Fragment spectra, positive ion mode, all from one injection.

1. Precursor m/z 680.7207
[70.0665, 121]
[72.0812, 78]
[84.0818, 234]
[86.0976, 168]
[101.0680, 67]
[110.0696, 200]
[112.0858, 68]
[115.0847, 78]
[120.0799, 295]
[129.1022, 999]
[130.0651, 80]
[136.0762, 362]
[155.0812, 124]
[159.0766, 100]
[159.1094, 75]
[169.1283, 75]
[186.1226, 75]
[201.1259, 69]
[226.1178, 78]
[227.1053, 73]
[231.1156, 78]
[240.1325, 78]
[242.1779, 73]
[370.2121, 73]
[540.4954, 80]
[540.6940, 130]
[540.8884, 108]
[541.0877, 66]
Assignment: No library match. No formula scored well. Low-mass fragments fit 159.0766 C6H11N2O3+, 136.0762 C8H10NO+, 130.0651 C9H8N+, 129.1022 C6H13N2O+, 120.0799 C8H10N+, 72.0812 C4H10N+. Possible markers: 136.0762 (tyrosine immonium), 120.0799 (phenylalanine immonium). Retention 4.2 min.

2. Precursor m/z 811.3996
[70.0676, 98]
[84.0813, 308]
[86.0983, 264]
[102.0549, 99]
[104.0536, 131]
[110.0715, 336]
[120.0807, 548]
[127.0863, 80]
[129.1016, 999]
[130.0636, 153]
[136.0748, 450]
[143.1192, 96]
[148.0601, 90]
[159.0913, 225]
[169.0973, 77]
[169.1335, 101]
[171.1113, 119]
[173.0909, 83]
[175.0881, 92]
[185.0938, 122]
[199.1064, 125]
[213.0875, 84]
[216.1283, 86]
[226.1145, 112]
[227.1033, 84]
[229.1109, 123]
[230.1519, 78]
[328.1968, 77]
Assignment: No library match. No formula scored well. Low-mass fragments fit 169.1335 C9H17N2O+, 159.0913 C10H11N2+, 120.0807 C8H10N+, 102.0549 C4H8NO2+, 84.0813 C5H10N+. Possible markers: 159.0913 (tryptophan immonium), 120.0807 (phenylalanine immonium), 84.0813 (lysine or pipecolate immonium). Retention 4.4 min.

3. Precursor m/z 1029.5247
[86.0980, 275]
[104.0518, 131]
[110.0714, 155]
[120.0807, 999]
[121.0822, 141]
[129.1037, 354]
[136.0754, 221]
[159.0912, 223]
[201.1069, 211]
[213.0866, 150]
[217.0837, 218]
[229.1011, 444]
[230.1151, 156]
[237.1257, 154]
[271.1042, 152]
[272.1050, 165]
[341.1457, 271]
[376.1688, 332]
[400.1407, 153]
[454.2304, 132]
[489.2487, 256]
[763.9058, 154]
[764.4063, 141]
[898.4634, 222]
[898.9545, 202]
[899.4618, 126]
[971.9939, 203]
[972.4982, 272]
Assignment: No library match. No formula scored well. Low-mass fragments fit 159.0912 C10H11N2+, 120.0807 C8H10N+. Possible markers: 159.0912 (tryptophan immonium), 120.0807 (phenylalanine immonium). Retention 4.5 min.

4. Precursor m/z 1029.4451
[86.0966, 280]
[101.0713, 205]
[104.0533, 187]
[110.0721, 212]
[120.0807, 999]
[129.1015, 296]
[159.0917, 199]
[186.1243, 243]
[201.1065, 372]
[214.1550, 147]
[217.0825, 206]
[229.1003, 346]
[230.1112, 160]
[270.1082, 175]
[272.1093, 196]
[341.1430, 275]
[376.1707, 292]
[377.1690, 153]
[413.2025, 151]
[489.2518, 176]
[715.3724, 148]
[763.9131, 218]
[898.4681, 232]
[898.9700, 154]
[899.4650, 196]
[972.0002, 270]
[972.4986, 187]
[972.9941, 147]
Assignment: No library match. No formula scored well. Low-mass fragments fit 159.0917 C10H11N2+, 120.0807 C8H10N+, 101.0713 C4H9N2O+, 86.0966 C5H12N+. Possible markers: 159.0917 (tryptophan immonium), 120.0807 (phenylalanine immonium), 86.0966 (leucine or isoleucine immonium). Retention 4.6 min.

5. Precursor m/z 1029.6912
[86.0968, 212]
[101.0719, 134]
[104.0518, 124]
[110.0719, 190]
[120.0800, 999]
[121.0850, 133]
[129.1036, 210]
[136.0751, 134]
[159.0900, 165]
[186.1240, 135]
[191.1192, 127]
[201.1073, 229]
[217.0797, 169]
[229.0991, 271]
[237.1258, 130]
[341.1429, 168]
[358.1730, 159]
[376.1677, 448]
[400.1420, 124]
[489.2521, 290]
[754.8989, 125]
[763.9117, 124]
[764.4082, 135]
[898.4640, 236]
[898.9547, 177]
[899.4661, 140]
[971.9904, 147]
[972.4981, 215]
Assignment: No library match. No formula scored well. Low-mass fragments fit 120.0800 C8H10N+, 86.0968 C5H12N+. Possible markers: 120.0800 (phenylalanine immonium), 86.0968 (leucine or isoleucine immonium). Retention 4.6 min.

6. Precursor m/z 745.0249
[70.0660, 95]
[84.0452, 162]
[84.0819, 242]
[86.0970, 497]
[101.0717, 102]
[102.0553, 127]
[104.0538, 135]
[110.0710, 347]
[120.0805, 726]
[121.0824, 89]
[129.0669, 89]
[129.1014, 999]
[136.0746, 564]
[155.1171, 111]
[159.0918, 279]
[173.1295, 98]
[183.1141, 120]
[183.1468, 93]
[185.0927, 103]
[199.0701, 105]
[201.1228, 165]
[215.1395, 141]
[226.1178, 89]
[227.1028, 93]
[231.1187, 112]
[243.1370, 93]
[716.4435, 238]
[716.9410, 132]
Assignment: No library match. No formula scored well. Low-mass fragments fit 159.0918 C10H11N2+, 120.0805 C8H10N+, 110.0710 C5H8N3+, 102.0553 C4H8NO2+, 86.0970 C5H12N+. Possible markers: 159.0918 (tryptophan immonium), 120.0805 (phenylalanine immonium), 110.0710 (histidine immonium). Retention 4.6 min.

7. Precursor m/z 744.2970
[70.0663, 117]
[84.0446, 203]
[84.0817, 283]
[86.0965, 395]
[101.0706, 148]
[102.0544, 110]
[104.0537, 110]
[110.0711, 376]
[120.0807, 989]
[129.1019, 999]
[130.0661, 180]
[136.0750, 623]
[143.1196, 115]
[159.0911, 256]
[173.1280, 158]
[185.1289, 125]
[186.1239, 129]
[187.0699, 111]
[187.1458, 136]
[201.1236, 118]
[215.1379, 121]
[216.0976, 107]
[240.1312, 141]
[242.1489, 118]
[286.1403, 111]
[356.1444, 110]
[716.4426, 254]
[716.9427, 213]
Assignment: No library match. No formula scored well. Low-mass fragments fit 159.0911 C10H11N2+, 120.0807 C8H10N+, 110.0711 C5H8N3+, 102.0544 C4H8NO2+, 101.0706 C4H9N2O+, 86.0965 C5H12N+, 84.0446 C4H6NO+. Possible markers: 159.0911 (tryptophan immonium), 120.0807 (phenylalanine immonium), 110.0711 (histidine immonium). Retention 4.6 min.

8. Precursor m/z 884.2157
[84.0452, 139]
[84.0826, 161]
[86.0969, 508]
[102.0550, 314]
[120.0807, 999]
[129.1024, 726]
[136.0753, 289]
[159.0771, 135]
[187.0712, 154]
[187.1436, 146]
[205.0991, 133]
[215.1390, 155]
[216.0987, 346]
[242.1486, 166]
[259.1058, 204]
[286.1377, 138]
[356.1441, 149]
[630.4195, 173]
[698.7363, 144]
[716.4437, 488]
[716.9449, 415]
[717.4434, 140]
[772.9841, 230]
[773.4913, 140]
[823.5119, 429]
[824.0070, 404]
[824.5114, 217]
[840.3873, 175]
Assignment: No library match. No formula scored well. Low-mass fragments fit 129.1024 C6H13N2O+, 120.0807 C8H10N+, 102.0550 C4H8NO2+, 86.0969 C5H12N+. Possible markers: 120.0807 (phenylalanine immonium), 86.0969 (leucine or isoleucine immonium). Retention 4.6 min.

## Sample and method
Species: Homo sapiens
Instrument: impact
Study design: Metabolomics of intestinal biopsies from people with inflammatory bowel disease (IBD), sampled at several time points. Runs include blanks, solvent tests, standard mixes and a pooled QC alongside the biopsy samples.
Run details: clinical group: inflammatory bowel disease; material: intestinal biopsy
Accession: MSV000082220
